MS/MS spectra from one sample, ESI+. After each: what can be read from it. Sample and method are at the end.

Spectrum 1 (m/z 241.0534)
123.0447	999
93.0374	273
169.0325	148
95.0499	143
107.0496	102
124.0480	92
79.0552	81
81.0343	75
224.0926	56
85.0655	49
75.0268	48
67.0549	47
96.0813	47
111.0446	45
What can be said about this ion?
Candidate ion formulas, none certain: C11H13O4S+, score 0.79. Under C11H13O4S+: peaks explained: 169.0325 C8H9O2S+, 123.0447 C7H7O2+, 111.0446 C6H7O2+, 107.0496 C7H7O+, 95.0499 C6H7O+, 93.0374 C3H9OS+, 85.0655 C5H9O+, 81.0343 C5H5O+, 79.0552 C6H7+, 75.0268 C3H7S+, 67.0549 C5H7+. Elutes at 395 s.

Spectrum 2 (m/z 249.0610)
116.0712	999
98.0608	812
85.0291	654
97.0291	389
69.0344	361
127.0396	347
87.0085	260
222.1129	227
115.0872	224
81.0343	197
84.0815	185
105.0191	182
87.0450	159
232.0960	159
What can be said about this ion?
Precursor loses C6H10O5 to 87.0085. Fragments with one fitting formula: 127.0396 C6H7O3+, 105.0191 C3H5O4+, 98.0608 C5H8NO+, 97.0291 C5H5O2+, 87.0450 C4H7O2+, 87.0085 C3H3O3+, 85.0291 C4H5O2+, 81.0343 C5H5O+. Elutes at 392 s.

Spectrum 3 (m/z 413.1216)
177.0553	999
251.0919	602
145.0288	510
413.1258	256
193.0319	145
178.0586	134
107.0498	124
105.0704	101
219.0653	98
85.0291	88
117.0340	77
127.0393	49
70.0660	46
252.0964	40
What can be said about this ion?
Ion C17H26KO9+, likely [M+K]+ of C17H26O9; structure open. This ion alone may not settle the call. Elutes at 392 s.
Fragment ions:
- 413.1258 C17H26KO9+ precursor
- 251.0919 C13H15O5+
- 177.0553 C10H9O3+
- 145.0288 C9H5O2+
- 127.0393 C6H7O3+
- 117.0340 C8H5O+
- 107.0498 C7H7O+
- 105.0704 C8H9+
- 85.0291 C4H5O2+

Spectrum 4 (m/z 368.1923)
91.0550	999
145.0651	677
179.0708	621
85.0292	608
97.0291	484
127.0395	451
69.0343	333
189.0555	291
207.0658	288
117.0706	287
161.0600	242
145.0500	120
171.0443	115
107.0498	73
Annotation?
Fragments with one fitting formula: 145.0651 C10H9O+, 127.0395 C6H7O3+, 117.0706 C9H9+, 107.0498 C7H7O+, 97.0291 C5H5O2+, 91.0550 C7H7+, 85.0292 C4H5O2+, 69.0343 C4H5O+. Often a marker: 91.0550 (benzyl or tropylium); isomers are possible. Elutes at 392 s.

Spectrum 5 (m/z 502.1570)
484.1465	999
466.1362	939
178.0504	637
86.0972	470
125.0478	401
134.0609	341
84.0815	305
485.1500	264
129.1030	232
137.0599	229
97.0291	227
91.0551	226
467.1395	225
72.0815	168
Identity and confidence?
Ion C21H28NO13+, likely [M+H]+ of C21H27NO13; structure open. Elutes at 392 s.
Fragment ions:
- 484.1465 C21H26NO12+ (H2O lost)
- 466.1362 C21H24NO11+ (2 H2O lost)
- 178.0504 C9H8NO3+
- 137.0599 C8H9O2+
- 134.0609 C8H8NO+
- 125.0478 C6H7NO2+•
- 97.0291 C5H5O2+
- 91.0551 C7H7+
- 86.0972 C5H12N+
- 84.0815 C5H10N+
- 72.0815 C4H10N+

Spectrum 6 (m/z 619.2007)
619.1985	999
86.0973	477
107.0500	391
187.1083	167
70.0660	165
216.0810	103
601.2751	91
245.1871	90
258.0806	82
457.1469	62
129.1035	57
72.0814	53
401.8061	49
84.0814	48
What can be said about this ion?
Fragments with one fitting formula: 107.0500 C7H7O+, 86.0973 C5H12N+, 84.0814 C5H10N+, 72.0814 C4H10N+, 70.0660 C4H8N+. Often a marker: 86.0973 (leucine or isoleucine immonium), 70.0660 (proline immonium); isomers are possible. Elutes at 393 s.

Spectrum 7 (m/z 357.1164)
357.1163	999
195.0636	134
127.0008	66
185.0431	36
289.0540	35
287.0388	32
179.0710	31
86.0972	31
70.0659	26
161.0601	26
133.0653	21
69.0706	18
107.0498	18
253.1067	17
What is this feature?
Precursor loses C5H8 to 289.0540, C6H10O5 to 195.0636. Fragments with one fitting formula: 107.0498 C7H7O+, 86.0972 C5H12N+, 70.0659 C4H8N+, 69.0706 C5H9+. Often a marker: 86.0972 (leucine or isoleucine immonium), 70.0659 (proline immonium); isomers are possible. Elutes at 396 s.

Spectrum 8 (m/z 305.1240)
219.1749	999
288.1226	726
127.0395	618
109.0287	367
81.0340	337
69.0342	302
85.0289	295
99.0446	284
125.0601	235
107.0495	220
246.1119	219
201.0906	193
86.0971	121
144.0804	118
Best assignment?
Precursor loses C6H12O6 to 125.0601. Fragments with one fitting formula: 127.0395 C6H7O3+, 125.0601 C7H9O2+, 109.0287 C6H5O2+, 107.0495 C7H7O+, 99.0446 C5H7O2+, 86.0971 C5H12N+, 85.0289 C4H5O2+, 81.0340 C5H5O+, 69.0342 C4H5O+. Elutes at 393 s.

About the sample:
Organism or sample type: Cyrtopodium glutiniferum
Acquired on: Q Exactive Plus
Preparation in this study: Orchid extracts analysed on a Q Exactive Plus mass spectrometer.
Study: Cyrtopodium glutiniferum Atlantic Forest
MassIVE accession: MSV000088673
